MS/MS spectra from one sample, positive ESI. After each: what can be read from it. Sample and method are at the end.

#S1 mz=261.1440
67.0552 7 C5H7+
68.0508 5 C4H6N+
70.0650 41 C4H8N+
71.0490 8 C4H7O+
84.0811 5 C5H10N+
85.0655 9 C5H9O+ from *C=C(C)CCO
86.0595 89 C4H8NO+
86.0959 100 C5H12N+
95.0490 35 C6H7O+
110.0717 10
113.0591 82 C6H9O2+ from *C(=O)C=C(C)CCO
114.0548 58 C5H8NO2+
116.0702 54 C5H10NO2+ from *CCCC(N)C(=O)O
131.0809 55 C5H11N2O2+
132.0644 21 C5H10NO3+
132.1011 70 C6H14NO2+
149.0910 10 C5H13N2O3+ from *N(O)CCCC(N)C(=O)O
156.0768 7
169.0844 4 C9H13O3+
189.1240 4 C8H17N2O3+
200.1289 5 C10H18NO3+
ID: [M+H]+ of C11H20N2O5, probably CC(=CC(=O)N(O)CCCC(N)C(=O)O)CCO. Likely class: Carboxylic acids and derivatives. (p = 0.75). Retention time: 0.4 min.
Chance of each structure for C11H20N2O5 [M+H]+: CC(=CC(=O)N(O)CCCC(N)C(=O)O)CCO, p=75%; other, p=25%

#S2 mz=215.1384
70.0649 38 C4H8N+
72.0806 44 C4H10N+
116.0698 100 C5H10NO2+
117.0735 6
ID: [M+H]+ of C10H18N2O3; probably Valylproline, CC(C)C(N)C(=O)N1CCCC1C(=O)O or a near isomer. Likely class: Carboxylic acids and derivatives. (p = 0.77). Retention time: 0.5 min.
Chance of each structure for C10H18N2O3 [M+H]+: Valylproline, CC(C)C(N)C(=O)N1CCCC1C(=O)O, p=77%; other, p=23%

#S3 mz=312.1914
70.0653 32 C4H8N+
72.0806 19 C4H10N+
83.0617 4 C4H7N2+
84.0802 22 C5H10N+
86.0966 10 C5H12N+
98.0586 6 C5H8NO+
110.0715 31 C5H8N3+
116.0704 31 C5H10NO2+
120.0785 11
129.1015 88 C6H13N2O+
130.0866 11 C6H12NO2+
136.0741 4 C8H10NO+
147.1109 13 C6H15N2O2+
166.0834 5 C4H12N3O4+
169.1337 15 C9H17N2O+
183.1498 8 C10H19N2O+
190.0590 5
197.1267 9 C10H17N2O2+
213.1233 100 C10H17N2O3+
214.1237 14
215.1385 14 C10H19N2O3+
226.1549 9 C11H20N3O2+
231.1226 6
246.1829 6 C11H24N3O3+
ID: Tentatively Val-pro-pro, CC(C)C(N)C(=O)N1CCCC1C(=O)N1CCCC1C(=O)O or a related isomer (C15H25N3O4, [M+H]+). (p = 0.60). Retention time: 0.6 min.
Chance of each structure for C15H25N3O4 [M+H]+: Val-pro-pro, CC(C)C(N)C(=O)N1CCCC1C(=O)N1CCCC1C(=O)O, p=60%; other, p=40%

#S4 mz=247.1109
61.0101 9 C2H5S+
70.0649 27 C4H8N+
72.0817 4 C4H10N+
104.0520 22 C4H10NS+
110.0711 21
111.0455 4 C6H7O2+
116.0702 100 C5H10NO2+
117.0716 5
120.0794 8 C8H10N+
123.0825 5
125.0692 15 C6H9N2O+
129.1009 6 C6H13N2O+
147.1143 5 C6H15N2O2+
156.0768 5
171.0788 6
182.0771 11
199.1042 8
231.1266 8
ID: [M+H]+ of C10H18N2O3S; probably Methionylproline, CSCCC(N)C(=O)N1CCCC1C(=O)O or a near isomer. Likely class: Carboxylic acids and derivatives. (p = 0.75). Retention time: 0.6 min.
Chance of each structure for C10H18N2O3S [M+H]+: Methionylproline, CSCCC(N)C(=O)N1CCCC1C(=O)O, p=75%; other, p=25%

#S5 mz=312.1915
70.0644 35 C4H8N+
72.0800 21 C4H10N+
84.0430 4 C4H6NO+
84.0800 13 C5H10N+
110.0698 24 C5H8N3+
116.0700 26 C5H10NO2+
129.1015 100 C6H13N2O+
130.0864 11 C6H12NO2+
131.0003 4
147.1129 12 C6H15N2O2+
169.1339 10 C9H17N2O+
171.1114 5 C8H15N2O2+
207.0865 6
213.1227 83 C10H17N2O3+
214.1230 5 C14H16NO+
215.1380 22 C10H19N2O3+
226.1533 13 C11H20N3O2+
246.1824 9 C11H24N3O3+
249.1333 9
306.1195 7
ID: Tentatively Val-pro-pro, CC(C)C(N)C(=O)N1CCCC1C(=O)N1CCCC1C(=O)O or a related isomer (C15H25N3O4, [M+H]+). Likely class: Polypeptides. (p = 0.59). Retention time: 0.6 min.
Chance of each structure for C15H25N3O4 [M+H]+: Val-pro-pro, CC(C)C(N)C(=O)N1CCCC1C(=O)N1CCCC1C(=O)O, p=59%; other, p=41%

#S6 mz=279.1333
70.0645 5 C4H8N+
91.0535 15 C7H7+
116.0701 25 C5H10NO2+
119.0483 20 C8H7O+
136.0748 100 C8H10NO+
137.0784 7
ID: [M+H]+ of C14H18N2O4; probably tyrosyl-proline, NC(Cc1ccc(O)cc1)C(=O)N1CCCC1C(=O)O or a near isomer. Likely class: Carboxylic acids and derivatives. (p = 0.78). Retention time: 0.6 min.
Chance of each structure for C14H18N2O4 [M+H]+: tyrosyl-proline, NC(Cc1ccc(O)cc1)C(=O)N1CCCC1C(=O)O, p=78%; other, p=22%

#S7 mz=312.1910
70.0649 17 C4H8N+
72.0804 12 C4H10N+
84.0806 23 C5H10N+
110.0709 15 C5H8N3+
116.0690 11 C5H10NO2+
129.1017 100 C6H13N2O+
130.0851 11 C6H12NO2+
130.1059 5
131.0013 5
147.1120 16 C6H15N2O2+
169.1352 7
183.1497 6 C10H19N2O+
213.1228 34 C10H17N2O3+
215.1379 4 C10H19N2O3+
226.1529 8 C11H20N3O2+
228.1700 5 C11H22N3O2+
ID: Tentatively Val-pro-pro, CC(C)C(N)C(=O)N1CCCC1C(=O)N1CCCC1C(=O)O or a related isomer (C15H25N3O4, [M+H]+). Likely class: Polypeptides. (p = 0.60). Retention time: 0.7 min.
Chance of each structure for C15H25N3O4 [M+H]+: Val-pro-pro, CC(C)C(N)C(=O)N1CCCC1C(=O)N1CCCC1C(=O)O, p=60%; other, p=40%

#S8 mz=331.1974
70.0649 7 C4H8N+
72.0800 19 C4H10N+
82.0652 6 C5H8N+
86.0960 7 C5H12N+
87.0543 6 C3H7N2O+
98.0233 10 C4H4NO2+
99.0902 6 C5H11N2+
110.0225 6 C5H4NO2+
116.0694 10 C5H10NO2+
118.0855 14 C5H12NO2+
124.0756 9 C7H10NO+
127.0861 51 C6H11N2O+
141.1013 78 C7H13N2O+
152.0714 20 C8H10NO2+
155.0784 4
169.0960 61 C8H13N2O2+
170.0978 7
186.1226 100 C8H16N3O2+
214.1181 5 C9H16N3O3+
217.1494 5
227.1384 12 C11H19N2O3+
251.1372 6
297.1429 10
ID: Tentatively Asn-Val-Val, CC(C)C(NC(=O)C(NC(=O)C(N)CC(N)=O)C(C)C)C(=O)O or a related isomer (C14H26N4O5, [M+H]+). (p = 0.61). Retention time: 0.9 min.
Chance of each structure for C14H26N4O5 [M+H]+: Asn-Val-Val, CC(C)C(NC(=O)C(NC(=O)C(N)CC(N)=O)C(C)C)C(=O)O, p=61%; other, p=39%

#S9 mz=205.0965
91.0537 9 C7H7+
115.0538 17 C9H7+
117.0577 14
118.0644 100 C8H8N+ from *c1c[nH]c2ccccc12
119.0678 8
130.0643 17 C9H8N+ indolylmethyl (quinolinium)
132.0800 25 C9H10N+ from *Cc1c[nH]c2ccccc12
142.0643 21 C10H8N+
143.0720 40
144.0797 38 C10H10N+
146.0593 81 C9H8NO+
147.0625 8
159.0910 14 C10H11N2+ tryptophan immonium
170.0595 16 C11H8NO+
188.0701 11 C11H10NO2+
ID: [M+H]+ of C11H12N2O2, probably Tryptophan, NC(Cc1c[nH]c2ccccc12)C(=O)O. Likely class: Indoles and derivatives. (p = 0.72). Retention time: 0.9 min.
Chance of each structure for C11H12N2O2 [M+H]+: Tryptophan, NC(Cc1c[nH]c2ccccc12)C(=O)O, p=72%; other, p=28%

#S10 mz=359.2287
69.0706 5 C5H9+
86.0959 100 C5H12N+
87.0548 5 C3H7N2O+
87.0987 6
129.1016 6 C6H13N2O+
133.0610 42 C4H9N2O3+
146.0602 7 C9H8NO+
164.1057 6 C10H14NO+
175.0045 5
188.0700 11 C11H10NO2+
199.1790 22 C11H23N2O+
200.1285 5 C10H18NO3+
200.1792 6
229.1204 13
246.1431 7 C10H20N3O4+
267.1079 5
ID: Tentatively Ile-Leu-Asn, CCC(C)C(N)C(=O)NC(CC(C)C)C(=O)NC(CC(N)=O)C(=O)O or a related isomer (C16H30N4O5, [M+H]+). Likely class: Polypeptides. (p = 0.50). Retention time: 0.9 min.
Chance of each structure for C16H30N4O5 [M+H]+: Ile-Leu-Asn, CCC(C)C(N)C(=O)NC(CC(C)C)C(=O)NC(CC(N)=O)C(=O)O, p=10%; Leu-Leu-Asn, CC(C)CC(N)C(=O)NC(CC(C)C)C(=O)NC(CC(N)=O)C(=O)O, p=6%; Leu-Ile-Asn, CCC(C)C(NC(=O)C(N)CC(C)C)C(=O)NC(CC(N)=O)C(=O)O, p=5%; Ile-Ile-Asn, CCC(C)C(N)C(=O)NC(C(=O)NC(CC(N)=O)C(=O)O)C(C)CC, p=5%; other, p=74%

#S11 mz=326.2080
70.0643 35 C4H8N+
84.0417 6
86.0955 15 C5H12N+
97.0659 5 C6H9O+
110.0715 7 C5H8N3+
116.0697 12 C5H10NO2+
116.9641 4
126.0531 4 C6H8NO2+
129.1002 5 C6H13N2O+
139.0076 4
181.0983 22 C9H13N2O2+
183.1488 7 C10H19N2O+
209.0940 5
211.0921 5
211.1438 4 C11H19N2O2+
213.1229 100 C10H17N2O3+
214.1260 7
ID: Tentatively Ile-Pro-Pro, CCC(C)C(N)C(=O)N1CCCC1C(=O)N1CCCC1C(=O)O or a related isomer (C16H27N3O4, [M+H]+). (p = 0.53). Retention time: 1.0 min.
Chance of each structure for C16H27N3O4 [M+H]+: Ile-Pro-Pro, CCC(C)C(N)C(=O)N1CCCC1C(=O)N1CCCC1C(=O)O, p=53%; Leu-Pro-Pro, CC(C)CC(N)C(=O)N1CCCC1C(=O)N1CCCC1C(=O)O, p=13%; other, p=34%

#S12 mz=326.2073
70.0650 18 C4H8N+
84.0437 8 C4H6NO+
84.0802 5 C5H10N+
98.0581 9 C5H8NO+
110.0704 5 C5H8N3+
115.0760 8 C6H11O2+
116.0694 34 C5H10NO2+
129.1042 6
181.0975 11 C9H13N2O2+
183.1447 8
211.1469 5
213.1235 100 C10H17N2O3+
214.1239 9
ID: Tentatively Ile-Pro-Pro, CCC(C)C(N)C(=O)N1CCCC1C(=O)N1CCCC1C(=O)O or a related isomer (C16H27N3O4, [M+H]+). Likely class: Polypeptides. (p = 0.52). Retention time: 1.1 min.
Chance of each structure for C16H27N3O4 [M+H]+: Ile-Pro-Pro, CCC(C)C(N)C(=O)N1CCCC1C(=O)N1CCCC1C(=O)O, p=34%; Leu-Pro-Pro, CC(C)CC(N)C(=O)N1CCCC1C(=O)N1CCCC1C(=O)O, p=30%; other, p=36%

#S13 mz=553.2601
96.0459 7 C5H6NO+
116.0707 18 C5H10NO2+
129.1007 4 C6H13N2O+
164.1072 10 C10H14NO+
184.0959 13 C9H14NO3+
212.1251 4
214.1379 6
229.1550 20 C11H21N2O3+
230.1379 15 C11H20NO4+
251.1350 6
307.1656 100
308.1744 20
319.1722 4 C15H27O7+
337.1743 14
355.1865 23
373.1971 18 C17H29N2O7+
374.2012 4
392.1913 9 C17H30NO9+
393.1988 7 C20H29N2O6+
517.2359 17 C23H37N2O11+
518.2415 6
535.2501 8 C23H39N2O12+
553.2597 6 C23H41N2O13+ precursor
ID: Best ion formula, uncertain: C23H41N2O13+. (p = 0.52). Retention time: 1.1 min.

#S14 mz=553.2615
116.0698 34 C5H10NO2+
164.1065 22 C10H14NO+
168.0994 7
178.1189 5
184.0944 9 C9H14NO3+
194.1139 11
196.1334 9 C11H18NO2+
212.1339 6
213.1334 10
229.1561 26 C11H21N2O3+
230.1372 32 C11H20NO4+
231.1426 5
273.1195 8
307.1654 100
308.1679 25
309.1736 6
323.1437 6 C12H23N2O8+
325.1369 5
337.1768 13
355.1865 25
373.1945 23 C17H29N2O7+
374.1957 11
392.1956 23
394.1964 4
517.2440 18 C23H37N2O11+
518.2268 8 C23H36NO12+
535.2490 13 C23H39N2O12+
536.2536 5
ID: Best ion formula, uncertain: C23H41N2O13+. (p = 0.52). Retention time: 1.1 min.

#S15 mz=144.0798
89.0377 14 C7H5+
91.0537 38 C7H7+
104.0509 8 C7H6N+
115.0530 100 C9H7+
116.0605 24
117.0665 52
118.0706 10
127.0529 30 C10H7+
128.0498 10 C9H6N+
142.0649 22
144.0797 88 C10H10N+ precursor
ID: Best ion formula, uncertain: C10H10N+. This scan alone may not settle the call. (p = 0.71). Retention time: 1.3 min.

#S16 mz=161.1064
91.0541 7 C7H7+
115.0533 16 C9H7+
116.0531 5
117.0666 26
127.0520 5
128.0532 5
143.0727 51
144.0802 100 C10H10N+
145.0842 14
155.0585 10
ID: Tentatively Tryptamine, NCCc1c[nH]c2ccccc12 (C10H12N2, [M+H]+). This scan alone may not settle the call. (p = 0.61). Retention time: 1.3 min.
Chance of each structure for C10H12N2 [M+H]+: Tryptamine, NCCc1c[nH]c2ccccc12, p=61%; other, p=39%

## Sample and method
Source given for the study: food metagenome
Mass spectrometer: maXis
Run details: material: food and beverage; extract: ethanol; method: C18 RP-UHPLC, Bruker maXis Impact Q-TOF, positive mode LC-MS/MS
Project: Global Foodomics dataset 3500
Keywords: food
